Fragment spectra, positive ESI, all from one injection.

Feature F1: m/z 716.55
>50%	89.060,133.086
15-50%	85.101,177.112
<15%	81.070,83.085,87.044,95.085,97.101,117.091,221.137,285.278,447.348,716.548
Small ions: 117.091 C6H13O2+, 89.060 C4H9O2+, 87.044 C4H7O2+, 85.101 C6H13+. No formula scored well. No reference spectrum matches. tR 11.2 min.

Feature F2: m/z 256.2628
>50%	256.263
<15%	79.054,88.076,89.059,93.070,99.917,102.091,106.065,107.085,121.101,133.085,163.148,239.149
Small ions: 102.091 C5H12NO+, 88.076 C4H10NO+. No formula scored well. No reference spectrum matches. tR 11.2 min.

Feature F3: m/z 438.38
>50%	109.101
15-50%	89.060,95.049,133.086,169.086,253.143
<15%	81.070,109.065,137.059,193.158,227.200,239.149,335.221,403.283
Small ions: 109.101 C8H13+, 109.065 C7H9O+, 95.049 C6H7O+, 89.060 C4H9O2+, 81.070 C6H9+. No formula scored well. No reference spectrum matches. tR 11.1 min.
